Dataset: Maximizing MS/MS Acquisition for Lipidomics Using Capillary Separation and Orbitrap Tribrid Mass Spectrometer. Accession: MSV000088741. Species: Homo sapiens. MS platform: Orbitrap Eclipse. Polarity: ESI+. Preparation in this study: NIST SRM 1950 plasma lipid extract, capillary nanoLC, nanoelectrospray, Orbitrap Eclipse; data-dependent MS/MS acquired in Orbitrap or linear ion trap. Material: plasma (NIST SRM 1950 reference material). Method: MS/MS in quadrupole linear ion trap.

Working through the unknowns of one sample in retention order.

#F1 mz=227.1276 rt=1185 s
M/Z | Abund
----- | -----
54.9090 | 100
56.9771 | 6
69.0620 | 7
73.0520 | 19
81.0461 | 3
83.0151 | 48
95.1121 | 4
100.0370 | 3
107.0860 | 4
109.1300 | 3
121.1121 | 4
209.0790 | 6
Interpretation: The ion is C12H19O4+. A better scan would help confirm this. Much of the strong signal is not assigned to this ion.

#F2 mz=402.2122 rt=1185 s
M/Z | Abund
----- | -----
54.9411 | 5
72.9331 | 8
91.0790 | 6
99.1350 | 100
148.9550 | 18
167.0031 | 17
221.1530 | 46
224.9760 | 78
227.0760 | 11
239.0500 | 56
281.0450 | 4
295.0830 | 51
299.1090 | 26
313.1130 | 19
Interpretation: Likely siloxane background ion. A better scan would help confirm this. Confidence 0.93.

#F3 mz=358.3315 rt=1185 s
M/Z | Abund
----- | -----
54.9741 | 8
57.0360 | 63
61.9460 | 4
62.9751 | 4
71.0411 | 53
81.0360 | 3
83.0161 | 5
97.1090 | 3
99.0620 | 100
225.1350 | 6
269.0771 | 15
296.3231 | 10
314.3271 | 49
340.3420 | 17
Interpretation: Best ion formula, uncertain: C21H44NO3+. A better scan would help confirm this. Much of the strong signal is not assigned to this ion.

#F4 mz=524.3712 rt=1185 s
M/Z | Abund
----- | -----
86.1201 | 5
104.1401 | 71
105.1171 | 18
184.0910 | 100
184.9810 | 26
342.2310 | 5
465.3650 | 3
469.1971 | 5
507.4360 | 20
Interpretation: The ion is C26H55NO7P+. A better scan would help confirm this. Much of the strong signal is not assigned to this ion.

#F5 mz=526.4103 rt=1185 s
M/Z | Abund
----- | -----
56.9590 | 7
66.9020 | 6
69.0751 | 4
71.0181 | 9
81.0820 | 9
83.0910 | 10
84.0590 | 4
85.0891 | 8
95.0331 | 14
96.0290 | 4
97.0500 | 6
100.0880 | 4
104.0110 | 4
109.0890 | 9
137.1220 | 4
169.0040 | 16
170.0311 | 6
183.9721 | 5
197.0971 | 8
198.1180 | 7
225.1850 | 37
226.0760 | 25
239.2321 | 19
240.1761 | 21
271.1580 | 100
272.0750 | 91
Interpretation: The ion is C30H56NO6+. A better scan would help confirm this.

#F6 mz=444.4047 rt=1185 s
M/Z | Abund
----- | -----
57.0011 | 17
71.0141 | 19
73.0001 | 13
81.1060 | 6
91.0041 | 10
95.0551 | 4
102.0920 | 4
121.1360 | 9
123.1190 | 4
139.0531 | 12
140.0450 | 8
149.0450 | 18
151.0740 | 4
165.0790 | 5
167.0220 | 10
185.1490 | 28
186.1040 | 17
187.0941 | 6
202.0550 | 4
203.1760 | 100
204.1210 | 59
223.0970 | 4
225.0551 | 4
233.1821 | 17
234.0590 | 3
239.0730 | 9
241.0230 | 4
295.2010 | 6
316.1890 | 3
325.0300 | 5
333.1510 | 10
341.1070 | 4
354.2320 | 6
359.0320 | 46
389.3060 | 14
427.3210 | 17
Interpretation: The ion is C26H54NO4+. A better scan would help confirm this. Much of the strong signal is not assigned to this ion.

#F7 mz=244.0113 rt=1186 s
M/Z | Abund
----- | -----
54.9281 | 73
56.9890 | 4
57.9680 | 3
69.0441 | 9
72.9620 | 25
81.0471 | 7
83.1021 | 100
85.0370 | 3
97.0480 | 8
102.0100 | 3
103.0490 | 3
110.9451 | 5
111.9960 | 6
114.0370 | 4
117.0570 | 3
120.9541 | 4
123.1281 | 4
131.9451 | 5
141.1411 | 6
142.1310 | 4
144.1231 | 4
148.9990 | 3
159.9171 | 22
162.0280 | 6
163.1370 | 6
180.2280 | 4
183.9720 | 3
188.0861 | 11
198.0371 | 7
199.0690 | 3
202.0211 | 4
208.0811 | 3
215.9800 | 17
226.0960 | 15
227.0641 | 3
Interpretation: Precursor loses C2H4 to 215.9800.

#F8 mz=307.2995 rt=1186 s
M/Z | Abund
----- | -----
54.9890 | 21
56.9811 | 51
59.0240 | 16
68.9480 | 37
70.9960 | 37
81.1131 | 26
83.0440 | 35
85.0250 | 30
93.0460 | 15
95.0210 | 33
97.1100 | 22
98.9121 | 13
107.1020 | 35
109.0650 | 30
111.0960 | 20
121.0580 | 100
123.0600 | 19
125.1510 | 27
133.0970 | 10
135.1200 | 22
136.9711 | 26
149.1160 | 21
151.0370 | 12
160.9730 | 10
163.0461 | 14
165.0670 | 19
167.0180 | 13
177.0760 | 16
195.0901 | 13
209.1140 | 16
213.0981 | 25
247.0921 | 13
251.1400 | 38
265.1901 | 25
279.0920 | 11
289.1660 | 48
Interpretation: The ion is C21H39O+. A better scan would help confirm this. Much of the strong signal is not assigned to this ion.

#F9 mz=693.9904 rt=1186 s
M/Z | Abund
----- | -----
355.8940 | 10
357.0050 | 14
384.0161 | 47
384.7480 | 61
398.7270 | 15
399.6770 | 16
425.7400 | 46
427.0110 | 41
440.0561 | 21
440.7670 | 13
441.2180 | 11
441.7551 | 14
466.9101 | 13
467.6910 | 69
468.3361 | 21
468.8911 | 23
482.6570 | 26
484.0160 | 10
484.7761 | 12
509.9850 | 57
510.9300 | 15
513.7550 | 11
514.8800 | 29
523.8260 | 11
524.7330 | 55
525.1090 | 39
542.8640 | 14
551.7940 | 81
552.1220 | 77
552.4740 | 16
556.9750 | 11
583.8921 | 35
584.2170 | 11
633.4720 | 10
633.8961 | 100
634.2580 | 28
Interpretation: Likely inorganic or metal-containing ion. Confidence 0.65.

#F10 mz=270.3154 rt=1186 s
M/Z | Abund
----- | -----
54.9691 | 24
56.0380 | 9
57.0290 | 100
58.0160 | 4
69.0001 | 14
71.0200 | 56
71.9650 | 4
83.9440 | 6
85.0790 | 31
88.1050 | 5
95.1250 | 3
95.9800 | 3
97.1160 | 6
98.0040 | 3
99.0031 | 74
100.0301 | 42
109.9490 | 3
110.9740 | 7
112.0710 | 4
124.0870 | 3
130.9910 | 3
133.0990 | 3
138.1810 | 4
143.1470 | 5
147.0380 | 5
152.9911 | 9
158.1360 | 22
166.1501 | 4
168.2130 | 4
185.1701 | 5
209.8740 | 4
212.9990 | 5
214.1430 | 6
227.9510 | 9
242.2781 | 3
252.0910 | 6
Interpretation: Best ion formula, uncertain: C18H40N+. Much of the strong signal is not assigned to this ion.

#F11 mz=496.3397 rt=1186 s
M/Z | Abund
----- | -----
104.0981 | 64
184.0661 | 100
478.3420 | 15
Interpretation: Best ion formula, uncertain: C24H51NO7P+. A better scan would help confirm this.

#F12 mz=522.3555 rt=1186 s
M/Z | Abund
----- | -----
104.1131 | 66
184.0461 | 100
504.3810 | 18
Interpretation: Best ion formula, uncertain: C26H53NO7P+. A better scan would help confirm this.

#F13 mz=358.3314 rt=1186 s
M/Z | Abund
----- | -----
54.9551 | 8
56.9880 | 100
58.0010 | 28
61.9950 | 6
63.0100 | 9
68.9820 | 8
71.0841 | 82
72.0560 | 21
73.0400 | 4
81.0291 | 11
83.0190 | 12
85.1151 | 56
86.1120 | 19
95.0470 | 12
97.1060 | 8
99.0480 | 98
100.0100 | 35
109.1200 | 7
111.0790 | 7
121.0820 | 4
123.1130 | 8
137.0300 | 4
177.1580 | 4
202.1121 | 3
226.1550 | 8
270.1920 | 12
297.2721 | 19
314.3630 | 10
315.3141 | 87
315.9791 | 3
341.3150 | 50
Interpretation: Best ion formula, uncertain: C21H44NO3+. Much of the strong signal is not assigned to this ion.

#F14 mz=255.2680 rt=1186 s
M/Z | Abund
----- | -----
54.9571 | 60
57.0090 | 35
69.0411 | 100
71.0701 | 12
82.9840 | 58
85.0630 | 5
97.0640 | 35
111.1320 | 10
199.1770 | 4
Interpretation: The ion is C17H35O+. A better scan would help confirm this. Much of the strong signal is not assigned to this ion.

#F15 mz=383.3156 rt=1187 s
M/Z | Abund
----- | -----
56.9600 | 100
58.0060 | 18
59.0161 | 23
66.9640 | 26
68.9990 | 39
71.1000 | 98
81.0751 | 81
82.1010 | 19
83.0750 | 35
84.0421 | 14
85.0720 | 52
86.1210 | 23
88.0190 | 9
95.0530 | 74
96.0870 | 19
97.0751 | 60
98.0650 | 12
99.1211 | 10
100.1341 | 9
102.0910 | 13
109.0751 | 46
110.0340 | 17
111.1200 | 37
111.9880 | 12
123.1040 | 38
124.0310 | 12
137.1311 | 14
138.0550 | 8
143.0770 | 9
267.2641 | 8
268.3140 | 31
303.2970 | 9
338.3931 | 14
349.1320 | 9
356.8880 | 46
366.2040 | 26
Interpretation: The ion is C23H43O4+. A better scan would help confirm this. Much of the strong signal is not assigned to this ion.

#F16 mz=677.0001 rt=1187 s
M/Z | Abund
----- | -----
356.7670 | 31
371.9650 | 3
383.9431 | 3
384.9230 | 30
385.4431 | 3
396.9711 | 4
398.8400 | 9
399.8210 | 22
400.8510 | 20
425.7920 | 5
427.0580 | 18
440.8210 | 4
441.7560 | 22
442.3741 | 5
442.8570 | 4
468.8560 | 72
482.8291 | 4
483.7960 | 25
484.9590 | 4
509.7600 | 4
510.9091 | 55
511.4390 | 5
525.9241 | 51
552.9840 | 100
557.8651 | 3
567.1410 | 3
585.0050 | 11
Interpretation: Likely inorganic or metal-containing ion. Confidence 0.65.
